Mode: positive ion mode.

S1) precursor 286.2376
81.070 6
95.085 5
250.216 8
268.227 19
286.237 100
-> Ion C16H32NO3+, likely [M+H]+ of C16H31NO3; structure open. Confidence 0.85. Retention time: 381 s.
Peaks:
- 81.070: C6H9+
- 95.085: C7H11+
- 250.216: C16H28NO+ (2 H2O lost)
- 268.227: C16H30NO2+ (H2O lost)
- 286.237: C16H32NO3+ (precursor)

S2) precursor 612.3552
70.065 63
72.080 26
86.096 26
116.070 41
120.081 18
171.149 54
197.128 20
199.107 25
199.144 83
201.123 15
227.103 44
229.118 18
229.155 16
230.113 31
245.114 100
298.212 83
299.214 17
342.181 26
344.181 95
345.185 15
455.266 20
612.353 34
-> Fragments with one fitting formula: 171.149 C9H19N2O+, 116.070 C5H10NO2+, 86.096 C5H12N+, 72.080 C4H10N+, 70.065 C4H8N+. Often a marker: 86.096 (leucine or isoleucine immonium), 70.065 (proline immonium); isomers are possible. Retention time: 382 s.

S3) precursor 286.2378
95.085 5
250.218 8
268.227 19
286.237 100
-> Ion C16H32NO3+, likely [M+H]+ of C16H31NO3; structure open. Confidence 0.71. Retention time: 383 s.
Chance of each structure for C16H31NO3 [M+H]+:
- 14% 5-amino-6-cyclohexyl-4-hydroxy-2-isobutyl-hexanoic acid, CC(C)CC(CC(O)C(N)CC1CCCCC1)C(=O)O
- 6% CC(C)C(C=O)N1CCCC1CCCC(C)(CO)CO
- 5% 10-hydroxy-11-piperidin-1-ylundecanoic acid, O=C(O)CCCCCCCCC(O)CN1CCCCC1
- 75% not listed
Peaks:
- 95.085: C7H11+
- 268.227: C16H30NO2+ (H2O lost)
- 286.237: C16H32NO3+ (precursor)

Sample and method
Organism: Burkholderia
Acquired on: impact
Sample: extract: solid-phase extraction; medium: LB; time: 24 h; strain: Burkholderia thailandensis E264
Data set: Burkholderia trimethoprim LB
Repository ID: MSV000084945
